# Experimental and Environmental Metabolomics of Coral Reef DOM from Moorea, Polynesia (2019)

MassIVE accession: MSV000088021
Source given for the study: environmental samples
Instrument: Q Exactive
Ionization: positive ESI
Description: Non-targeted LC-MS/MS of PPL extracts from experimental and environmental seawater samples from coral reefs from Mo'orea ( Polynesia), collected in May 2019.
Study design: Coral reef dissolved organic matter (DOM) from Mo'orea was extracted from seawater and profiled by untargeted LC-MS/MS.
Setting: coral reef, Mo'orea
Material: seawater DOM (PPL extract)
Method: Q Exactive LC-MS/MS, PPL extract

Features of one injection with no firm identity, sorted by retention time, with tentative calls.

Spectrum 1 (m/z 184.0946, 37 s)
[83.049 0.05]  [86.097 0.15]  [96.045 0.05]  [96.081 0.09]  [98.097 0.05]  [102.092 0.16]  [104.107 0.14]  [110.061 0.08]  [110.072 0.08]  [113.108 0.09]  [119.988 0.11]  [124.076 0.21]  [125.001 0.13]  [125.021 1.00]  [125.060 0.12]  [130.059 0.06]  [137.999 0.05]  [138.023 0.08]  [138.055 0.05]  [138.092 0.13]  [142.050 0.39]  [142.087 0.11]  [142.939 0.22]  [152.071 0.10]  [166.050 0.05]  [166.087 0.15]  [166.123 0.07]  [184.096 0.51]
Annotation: Precursor loses C3H9N to 125.021. Low-mass fragments fit 142.087 C7H12NO2+, 138.055 C7H8NO2+, 110.072 C5H8N3+, 110.061 C6H8NO+, 104.107 C5H14NO+, 102.092 C5H12NO+, 86.097 C5H12N+.

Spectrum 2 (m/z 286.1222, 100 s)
[100.076 0.08] [C5H10NO+]  [110.060 0.08] [C6H8NO+]  [123.092 0.14] [C7H11N2+]  [152.119 0.06] [C8H14N3+]  [154.057 0.08]  [156.072 0.07]  [157.079 0.06] [C7H13N2S+]  [169.080 0.78] [C8H13N2S+]  [188.143 0.07]  [194.081 0.03] [C10H12NO3+]  [198.106 0.05] [C9H16N3S+]  [200.122 0.14] [C9H18N3S+]  [205.086 0.04]  [213.069 0.24] [C9H13N2O2S+]  [222.076 0.04]  [226.143 0.05] [C12H20NO3+]  [240.086 0.04]  [240.119 0.03]  [241.118 0.04]  [242.133 0.21] [C11H20N3OS+]  [244.112 0.45] [C10H18N3O2S+]  [251.090 0.05]  [251.128 0.07]  [268.082 0.06]  [268.115 0.09]  [269.102 0.09]  [269.139 0.03]  [286.121 1.00] [C12H20N3O3S+ (precursor)]
Annotation: Ion C12H20N3O3S+, likely [M+H]+ of C12H19N3O3S; structure open. Confidence 0.78.
Structure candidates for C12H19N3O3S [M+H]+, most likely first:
  CSc1c(CC(C(=O)[O-])N(C)C(C)=O)[n+](C)cn1C (in silico): 20%
  something else: 80%

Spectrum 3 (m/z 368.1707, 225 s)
[85.065 0.22] [C5H9O+]  [93.070 0.72] [C7H9+]  [107.086 0.37] [C8H11+]  [111.081 0.21] [C7H11O+]  [135.081 0.51] [C9H11O+]  [153.091 0.43] [C9H13O2+]  [171.102 0.70] [C9H15O3+]  [241.123 0.21] [C16H17O2+]  [243.119 0.21]  [259.134 0.21] [C16H19O3+]  [269.117 0.27] [C17H17O3+]  [287.092 0.21] [C16H15O5+]  [287.128 0.48] [C17H19O4+]  [304.120 0.28]  [305.104 0.24]  [305.141 0.28]  [315.123 0.49] [C18H19O5+]  [322.130 0.25]  [332.115 0.23]  [332.151 0.24]  [333.098 0.41]  [333.136 0.84]  [336.109 0.20]  [350.125 0.57]  [350.162 0.40]  [351.109 0.42]  [351.148 1.00]  [368.173 0.68] [C18H26NO7+ (precursor)]
Annotation: Tentative composition C18H26NO7+. Confidence 0.87.

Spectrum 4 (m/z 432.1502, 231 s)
[87.044 0.06] [C4H7O2+]  [89.060 1.00] [C4H9O2+]  [131.070 0.02]  [133.086 0.70] [C6H13O3+]  [177.112 0.19] [C8H17O4+]  [221.138 0.03]  [333.133 0.03]  [351.107 0.02]  [351.144 0.02]  [361.128 0.02]  [371.228 0.02]  [379.139 0.03]  [397.112 0.02]  [397.150 0.03]  [415.254 0.18]
Annotation: Tentative composition C18H26NO11+. Confidence 0.55.

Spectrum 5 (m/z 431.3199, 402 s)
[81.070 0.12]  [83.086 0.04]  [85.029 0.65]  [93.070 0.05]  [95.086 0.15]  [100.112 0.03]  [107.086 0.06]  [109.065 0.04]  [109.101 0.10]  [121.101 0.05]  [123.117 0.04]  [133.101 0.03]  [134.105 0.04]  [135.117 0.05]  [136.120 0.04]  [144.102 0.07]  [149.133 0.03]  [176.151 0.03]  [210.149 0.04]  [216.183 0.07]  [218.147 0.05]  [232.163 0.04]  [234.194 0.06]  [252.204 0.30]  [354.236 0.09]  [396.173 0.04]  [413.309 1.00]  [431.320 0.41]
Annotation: Precursor loses H2O to 413.309. Low-mass fragments fit 144.102 C7H14NO2+, 135.117 C10H15+, 121.101 C9H13+, 109.101 C8H13+, 107.086 C8H11+, 95.086 C7H11+, 93.070 C7H9+, 85.029 C4H5O2+, 81.070 C6H9+. Formula candidates: C24H47O4S+, score 0.16.

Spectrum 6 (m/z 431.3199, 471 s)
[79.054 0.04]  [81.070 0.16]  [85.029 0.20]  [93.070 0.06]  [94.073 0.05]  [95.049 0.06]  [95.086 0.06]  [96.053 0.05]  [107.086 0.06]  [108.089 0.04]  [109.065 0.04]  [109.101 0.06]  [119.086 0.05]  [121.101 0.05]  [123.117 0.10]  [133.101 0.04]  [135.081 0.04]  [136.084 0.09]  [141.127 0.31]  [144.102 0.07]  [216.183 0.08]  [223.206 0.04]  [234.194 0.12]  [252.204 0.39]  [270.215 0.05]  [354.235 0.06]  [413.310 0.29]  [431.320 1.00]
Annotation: Precursor loses H2O to 413.310. Low-mass fragments fit 144.102 C7H14NO2+, 141.127 C9H17O+, 135.081 C9H11O+, 133.101 C10H13+, 123.117 C9H15+, 121.101 C9H13+, 119.086 C9H11+, 109.101 C8H13+, 109.065 C7H9O+, 107.086 C8H11+, 95.086 C7H11+, 95.049 C6H7O+, 93.070 C7H9+, 85.029 C4H5O2+, 81.070 C6H9+, 79.054 C6H7+.

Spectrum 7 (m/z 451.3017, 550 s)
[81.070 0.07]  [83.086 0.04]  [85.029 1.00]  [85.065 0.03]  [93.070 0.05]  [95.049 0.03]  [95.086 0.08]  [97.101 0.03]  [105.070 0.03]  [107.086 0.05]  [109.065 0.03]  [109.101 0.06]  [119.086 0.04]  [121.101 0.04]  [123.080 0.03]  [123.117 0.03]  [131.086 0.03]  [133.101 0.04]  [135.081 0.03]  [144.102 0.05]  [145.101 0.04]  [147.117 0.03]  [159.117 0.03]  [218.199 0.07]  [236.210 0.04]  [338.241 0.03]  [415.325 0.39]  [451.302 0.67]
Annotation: Precursor loses HCl to 415.325. Low-mass fragments fit 109.101 C8H13+, 107.086 C8H11+, 95.086 C7H11+, 93.070 C7H9+, 85.029 C4H5O2+, 81.070 C6H9+.

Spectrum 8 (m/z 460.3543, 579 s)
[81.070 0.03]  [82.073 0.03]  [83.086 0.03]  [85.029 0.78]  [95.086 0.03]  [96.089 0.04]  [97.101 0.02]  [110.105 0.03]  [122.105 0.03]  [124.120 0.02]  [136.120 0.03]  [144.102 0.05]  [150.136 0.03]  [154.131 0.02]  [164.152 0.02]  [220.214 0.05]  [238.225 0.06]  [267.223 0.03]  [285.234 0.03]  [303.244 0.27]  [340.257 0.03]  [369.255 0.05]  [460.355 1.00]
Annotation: Low-mass fragments fit 144.102 C7H14NO2+, 85.029 C4H5O2+. Formula candidates: C25H51NO4P+, score 0.53; C27H46N3O3+, score 0.10. If right, neutral C25H50NO4P, [M+H]+.

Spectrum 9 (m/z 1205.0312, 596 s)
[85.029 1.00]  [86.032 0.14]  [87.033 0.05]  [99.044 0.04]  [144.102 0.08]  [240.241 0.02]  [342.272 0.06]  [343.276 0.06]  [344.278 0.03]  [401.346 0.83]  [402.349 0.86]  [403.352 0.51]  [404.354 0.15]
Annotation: Low-mass fragments fit 144.102 C7H14NO2+, 85.029 C4H5O2+.

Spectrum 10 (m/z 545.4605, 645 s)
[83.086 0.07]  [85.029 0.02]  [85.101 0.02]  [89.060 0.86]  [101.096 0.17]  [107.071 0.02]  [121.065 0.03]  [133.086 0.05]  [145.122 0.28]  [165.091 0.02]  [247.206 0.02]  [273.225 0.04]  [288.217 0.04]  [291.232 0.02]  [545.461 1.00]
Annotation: Low-mass fragments fit 145.122 C8H17O2+, 133.086 C6H13O3+, 101.096 C6H13O+, 89.060 C4H9O2+, 83.086 C6H11+. Possible markers: 89.060 (polyethylene glycol unit). Formula candidates: C32H65O4S+, score 0.44.

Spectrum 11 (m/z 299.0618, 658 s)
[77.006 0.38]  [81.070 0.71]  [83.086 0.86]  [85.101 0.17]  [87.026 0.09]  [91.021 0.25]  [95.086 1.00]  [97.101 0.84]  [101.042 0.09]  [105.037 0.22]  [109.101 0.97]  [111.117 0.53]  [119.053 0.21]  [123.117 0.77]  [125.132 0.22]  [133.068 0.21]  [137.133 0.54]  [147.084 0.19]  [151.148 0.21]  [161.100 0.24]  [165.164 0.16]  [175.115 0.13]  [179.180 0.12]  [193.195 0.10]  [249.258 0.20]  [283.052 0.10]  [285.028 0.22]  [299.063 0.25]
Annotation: Low-mass fragments fit 97.101 C7H13+, 95.086 C7H11+, 85.101 C6H13+, 83.086 C6H11+, 81.070 C6H9+. Formula candidates: C13H16ClN2O2S+, score 0.40; C10H19O6S2+, score 0.25.

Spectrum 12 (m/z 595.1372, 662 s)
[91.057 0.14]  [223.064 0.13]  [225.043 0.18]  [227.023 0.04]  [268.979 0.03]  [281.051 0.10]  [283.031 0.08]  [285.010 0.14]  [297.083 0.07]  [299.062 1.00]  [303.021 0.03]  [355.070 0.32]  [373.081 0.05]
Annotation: Likely siloxane background ion. Confidence 0.95.

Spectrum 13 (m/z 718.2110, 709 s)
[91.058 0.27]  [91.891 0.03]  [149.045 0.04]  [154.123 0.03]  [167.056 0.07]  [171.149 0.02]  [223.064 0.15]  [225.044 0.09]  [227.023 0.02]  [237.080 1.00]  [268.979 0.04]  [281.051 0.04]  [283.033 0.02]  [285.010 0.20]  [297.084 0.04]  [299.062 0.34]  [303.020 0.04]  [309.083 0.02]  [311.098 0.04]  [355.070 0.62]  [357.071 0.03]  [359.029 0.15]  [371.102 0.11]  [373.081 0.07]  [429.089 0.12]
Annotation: Likely siloxane background ion. Confidence 0.95.

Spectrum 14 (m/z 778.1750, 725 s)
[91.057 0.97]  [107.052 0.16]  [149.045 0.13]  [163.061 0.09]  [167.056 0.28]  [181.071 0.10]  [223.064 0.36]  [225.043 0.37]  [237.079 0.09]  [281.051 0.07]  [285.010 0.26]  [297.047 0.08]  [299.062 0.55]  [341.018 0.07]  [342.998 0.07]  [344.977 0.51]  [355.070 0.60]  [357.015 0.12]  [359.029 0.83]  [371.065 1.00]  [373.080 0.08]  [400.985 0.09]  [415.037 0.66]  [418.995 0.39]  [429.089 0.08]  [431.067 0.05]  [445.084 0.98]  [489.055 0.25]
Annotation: Likely siloxane background ion. Confidence 0.95.

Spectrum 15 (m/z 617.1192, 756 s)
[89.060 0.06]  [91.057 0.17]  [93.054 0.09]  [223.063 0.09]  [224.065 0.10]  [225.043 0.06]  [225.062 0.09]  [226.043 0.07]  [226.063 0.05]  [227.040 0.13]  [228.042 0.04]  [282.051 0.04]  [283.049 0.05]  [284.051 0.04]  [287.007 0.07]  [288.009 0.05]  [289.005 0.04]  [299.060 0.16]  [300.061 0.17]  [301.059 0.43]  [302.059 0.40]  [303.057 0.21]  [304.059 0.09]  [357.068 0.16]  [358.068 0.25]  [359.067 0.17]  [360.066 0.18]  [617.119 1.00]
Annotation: Low-mass fragments fit 93.054 C3H9O3+, 89.060 C4H9O2+.

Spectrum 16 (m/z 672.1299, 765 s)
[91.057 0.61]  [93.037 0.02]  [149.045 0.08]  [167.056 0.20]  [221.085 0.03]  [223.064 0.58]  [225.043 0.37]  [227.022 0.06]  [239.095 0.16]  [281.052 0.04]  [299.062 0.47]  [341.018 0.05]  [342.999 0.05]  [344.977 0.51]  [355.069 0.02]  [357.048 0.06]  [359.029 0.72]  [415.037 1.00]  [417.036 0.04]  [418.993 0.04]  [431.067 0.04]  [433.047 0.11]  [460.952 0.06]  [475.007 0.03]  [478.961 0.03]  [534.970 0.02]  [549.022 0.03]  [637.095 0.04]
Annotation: Likely siloxane background ion. Confidence 0.95.
